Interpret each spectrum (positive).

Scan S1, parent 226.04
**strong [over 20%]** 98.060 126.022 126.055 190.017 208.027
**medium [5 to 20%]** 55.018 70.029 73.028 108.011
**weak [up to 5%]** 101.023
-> Fragments with one fitting formula: 98.060 C5H8NO+, 70.029 C3H4NO+, 55.018 C3H3O+. Eluted at 12.5 min.

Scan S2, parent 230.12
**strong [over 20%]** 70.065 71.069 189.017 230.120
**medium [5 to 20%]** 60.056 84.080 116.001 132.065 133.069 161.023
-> Fragments with one fitting formula: 84.080 C5H10N+, 70.065 C4H8N+. Possible markers: 70.065 (proline immonium). Eluted at 12.0 min.

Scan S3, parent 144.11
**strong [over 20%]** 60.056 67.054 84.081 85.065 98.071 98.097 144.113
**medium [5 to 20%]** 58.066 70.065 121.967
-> Fragments with one fitting formula: 98.071 C4H8N3+. Eluted at 12.1 min.

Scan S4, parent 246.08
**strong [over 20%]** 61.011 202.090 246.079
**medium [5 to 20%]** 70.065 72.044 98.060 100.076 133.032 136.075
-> Fragments with one fitting formula: 136.075 C8H10NO+, 98.060 C5H8NO+, 72.044 C3H6NO+, 70.065 C4H8N+. Possible markers: 136.075 (tyrosine immonium). Eluted at 12.6 min.

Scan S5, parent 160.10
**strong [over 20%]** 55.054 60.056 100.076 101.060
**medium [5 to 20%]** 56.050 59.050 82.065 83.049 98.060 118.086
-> No confident match or formula. Eluted at 12.3 min.

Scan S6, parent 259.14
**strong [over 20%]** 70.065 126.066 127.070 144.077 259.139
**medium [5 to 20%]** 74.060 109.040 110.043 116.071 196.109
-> Fragments with one fitting formula: 144.077 C5H10N3O2+, 126.066 C5H8N3O+, 109.040 C5H5N2O+, 74.060 C3H8NO+, 70.065 C4H8N+. Possible markers: 70.065 (proline immonium). Eluted at 12.5 min.

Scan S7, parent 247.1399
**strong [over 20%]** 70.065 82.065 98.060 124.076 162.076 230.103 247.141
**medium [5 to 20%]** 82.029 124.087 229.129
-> Fragments with one fitting formula: 162.076 C6H12NO4+, 124.087 C6H10N3+, 98.060 C5H8NO+, 82.065 C5H8N+, 82.029 C4H4NO+, 70.065 C4H8N+. Possible markers: 70.065 (proline immonium). Eluted at 12.6 min.

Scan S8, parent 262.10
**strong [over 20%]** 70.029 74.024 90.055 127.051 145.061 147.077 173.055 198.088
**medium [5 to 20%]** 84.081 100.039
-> Fragments with one fitting formula: 147.077 C5H11N2O3+, 90.055 C3H8NO2+, 84.081 C5H10N+, 74.024 C2H4NO2+, 70.029 C3H4NO+. Possible markers: 84.081 (lysine or pipecolate immonium). Eluted at 12.0 min.

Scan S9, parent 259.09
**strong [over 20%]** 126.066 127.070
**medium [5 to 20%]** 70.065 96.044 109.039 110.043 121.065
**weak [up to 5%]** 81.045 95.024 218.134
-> Fragments with one fitting formula: 126.066 C5H8N3O+, 121.065 C8H9O+, 109.039 C5H5N2O+, 96.044 C5H6NO+, 70.065 C4H8N+. Eluted at 12.0 min.

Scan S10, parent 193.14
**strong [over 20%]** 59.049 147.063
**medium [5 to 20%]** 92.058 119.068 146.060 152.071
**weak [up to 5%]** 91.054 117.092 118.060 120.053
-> No confident match or formula. Eluted at 12.3 min.

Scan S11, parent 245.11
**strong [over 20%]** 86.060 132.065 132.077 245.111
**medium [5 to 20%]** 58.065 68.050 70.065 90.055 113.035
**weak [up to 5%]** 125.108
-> Fragments with one fitting formula: 132.065 C5H10NO3+, 90.055 C3H8NO2+, 86.060 C4H8NO+, 70.065 C4H8N+, 68.050 C4H6N+, 58.065 C3H8N+. Eluted at 12.1 min.

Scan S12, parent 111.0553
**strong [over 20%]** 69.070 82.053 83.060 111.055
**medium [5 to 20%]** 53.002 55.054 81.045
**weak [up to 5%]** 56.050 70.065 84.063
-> Fragments with one fitting formula: 83.060 C4H7N2+, 81.045 C4H5N2+, 55.054 C4H7+. Eluted at 12.1 min.

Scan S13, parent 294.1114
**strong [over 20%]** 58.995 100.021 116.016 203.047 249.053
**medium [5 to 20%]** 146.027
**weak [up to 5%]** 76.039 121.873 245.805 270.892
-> No annotation. Eluted at 12.4 min.

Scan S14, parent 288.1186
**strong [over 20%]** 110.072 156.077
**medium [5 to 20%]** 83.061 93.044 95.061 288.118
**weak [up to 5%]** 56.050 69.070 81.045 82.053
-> Fragments with one fitting formula: 110.072 C5H8N3+, 95.061 C5H7N2+, 93.044 C5H5N2+, 83.061 C4H7N2+. Possible markers: 110.072 (histidine immonium). Eluted at 12.3 min.

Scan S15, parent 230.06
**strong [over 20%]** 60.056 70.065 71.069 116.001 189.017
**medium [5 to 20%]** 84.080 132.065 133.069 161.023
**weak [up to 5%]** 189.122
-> Fragments with one fitting formula: 84.080 C5H10N+, 70.065 C4H8N+. Possible markers: 70.065 (proline immonium). Eluted at 12.1 min.

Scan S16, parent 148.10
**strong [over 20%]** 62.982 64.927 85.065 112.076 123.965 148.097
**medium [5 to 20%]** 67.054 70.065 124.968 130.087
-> Unassigned. Eluted at 12.6 min.

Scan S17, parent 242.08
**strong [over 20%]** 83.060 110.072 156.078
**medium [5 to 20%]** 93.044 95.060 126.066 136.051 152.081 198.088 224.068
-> Fragments with one fitting formula: 152.081 C7H10N3O+, 126.066 C5H8N3O+, 110.072 C5H8N3+, 95.060 C5H7N2+, 93.044 C5H5N2+, 83.060 C4H7N2+. Possible markers: 110.072 (histidine immonium). Eluted at 12.0 min.

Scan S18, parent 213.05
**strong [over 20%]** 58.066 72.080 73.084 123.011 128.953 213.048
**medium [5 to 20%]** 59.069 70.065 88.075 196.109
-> Fragments with one fitting formula: 70.065 C4H8N+, 58.066 C3H8N+. Possible markers: 70.065 (proline immonium). Eluted at 12.5 min.

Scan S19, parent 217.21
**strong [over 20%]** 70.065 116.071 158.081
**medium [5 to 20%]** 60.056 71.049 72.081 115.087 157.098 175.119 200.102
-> Not annotated. Eluted at 12.0 min.

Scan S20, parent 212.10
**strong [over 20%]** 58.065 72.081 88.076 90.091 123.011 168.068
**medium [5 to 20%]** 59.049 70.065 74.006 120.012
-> Fragments with one fitting formula: 90.091 C4H12NO+, 88.076 C4H10NO+, 72.081 C4H10N+, 70.065 C4H8N+, 59.049 C3H7O+, 58.065 C3H8N+. Eluted at 12.2 min.

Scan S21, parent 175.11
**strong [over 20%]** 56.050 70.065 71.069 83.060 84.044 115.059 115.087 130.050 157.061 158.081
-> Fragments with one fitting formula: 130.050 C5H8NO3+, 115.087 C5H11N2O+, 56.050 C3H6N+. Eluted at 12.2 min.

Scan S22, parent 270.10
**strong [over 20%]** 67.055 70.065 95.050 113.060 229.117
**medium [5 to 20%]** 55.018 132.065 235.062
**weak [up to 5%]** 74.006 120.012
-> Fragments with one fitting formula: 113.060 C6H9O2+, 95.050 C6H7O+, 70.065 C4H8N+, 67.055 C5H7+, 55.018 C3H3O+. Possible markers: 70.065 (proline immonium). Eluted at 12.1 min.

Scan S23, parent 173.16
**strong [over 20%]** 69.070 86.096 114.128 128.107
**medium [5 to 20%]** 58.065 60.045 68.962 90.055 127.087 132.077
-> Not annotated. Eluted at 12.4 min.

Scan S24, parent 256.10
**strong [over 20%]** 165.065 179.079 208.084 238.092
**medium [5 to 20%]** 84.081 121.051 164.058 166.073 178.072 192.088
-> Fragments with one fitting formula: 84.081 C5H10N+. Eluted at 12.3 min.

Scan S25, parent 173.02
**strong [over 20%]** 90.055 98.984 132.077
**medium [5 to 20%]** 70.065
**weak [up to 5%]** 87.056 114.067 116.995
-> Unknown. Eluted at 12.1 min.

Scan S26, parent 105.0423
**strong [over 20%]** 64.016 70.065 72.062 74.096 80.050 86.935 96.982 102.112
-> Unknown. Eluted at 12.6 min.

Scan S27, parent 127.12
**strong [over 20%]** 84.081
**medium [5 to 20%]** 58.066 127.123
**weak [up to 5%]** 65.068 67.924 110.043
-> No annotation. Eluted at 12.3 min.

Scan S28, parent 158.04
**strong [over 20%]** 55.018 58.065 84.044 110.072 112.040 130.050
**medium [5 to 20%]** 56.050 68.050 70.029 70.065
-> Fragments with one fitting formula: 110.072 C5H8N3+, 84.044 C4H6NO+, 70.065 C4H8N+, 70.029 C3H4NO+, 68.050 C4H6N+, 58.065 C3H8N+, 56.050 C3H6N+, 55.018 C3H3O+. Possible markers: 110.072 (histidine immonium), 84.044 (glutamate or glutamine fragment), 70.065 (proline immonium). Eluted at 12.2 min.

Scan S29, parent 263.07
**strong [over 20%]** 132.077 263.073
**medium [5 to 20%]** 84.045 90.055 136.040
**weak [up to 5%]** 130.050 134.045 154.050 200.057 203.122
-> Fragments with one fitting formula: 130.050 C5H8NO3+, 90.055 C3H8NO2+, 84.045 C4H6NO+. Possible markers: 84.045 (glutamate or glutamine fragment). Eluted at 12.2 min.

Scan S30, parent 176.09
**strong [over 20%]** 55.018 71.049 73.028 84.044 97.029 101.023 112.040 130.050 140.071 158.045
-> Fragments with one fitting formula: 130.050 C5H8NO3+, 101.023 C4H5O3+, 84.044 C4H6NO+, 73.028 C3H5O2+, 71.049 C4H7O+. Possible markers: 84.044 (glutamate or glutamine fragment). Eluted at 12.3 min.

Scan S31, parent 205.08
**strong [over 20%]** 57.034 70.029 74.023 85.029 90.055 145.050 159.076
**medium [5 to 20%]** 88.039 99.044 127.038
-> Fragments with one fitting formula: 145.050 C6H9O4+, 99.044 C5H7O2+, 90.055 C3H8NO2+, 88.039 C3H6NO2+, 74.023 C2H4NO2+. Eluted at 12.0 min.

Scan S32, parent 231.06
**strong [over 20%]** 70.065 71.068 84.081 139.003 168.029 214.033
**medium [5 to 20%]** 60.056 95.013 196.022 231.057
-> Fragments with one fitting formula: 95.013 C5H3O2+, 70.065 C4H8N+. Possible markers: 70.065 (proline immonium). Eluted at 12.1 min.

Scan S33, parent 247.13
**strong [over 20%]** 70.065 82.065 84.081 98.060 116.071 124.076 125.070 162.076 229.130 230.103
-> Fragments with one fitting formula: 162.076 C6H12NO4+, 124.076 C7H10NO+, 116.071 C5H10NO2+, 98.060 C5H8NO+, 84.081 C5H10N+, 82.065 C5H8N+, 70.065 C4H8N+. Possible markers: 84.081 (lysine or pipecolate immonium), 70.065 (proline immonium). Eluted at 12.6 min.

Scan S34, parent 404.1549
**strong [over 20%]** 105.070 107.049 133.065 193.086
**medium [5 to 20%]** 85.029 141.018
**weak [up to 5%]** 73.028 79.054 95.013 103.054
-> Fragments with one fitting formula: 107.049 C7H7O+, 105.070 C8H9+, 85.029 C4H5O2+. Eluted at 12.4 min.

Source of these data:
Organism: Homo sapiens
Mass spectrometer: Q Exactive
Study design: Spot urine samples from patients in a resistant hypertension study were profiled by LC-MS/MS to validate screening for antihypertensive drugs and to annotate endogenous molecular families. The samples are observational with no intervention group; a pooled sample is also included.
Smoking: Smoker
Method: pHILIC, Q Exactive, positive mode MS/MS
Material: urine
Extract: chloroform/methanol/water (1:3:1)
Clinical group: resistant hypertension patients
Study: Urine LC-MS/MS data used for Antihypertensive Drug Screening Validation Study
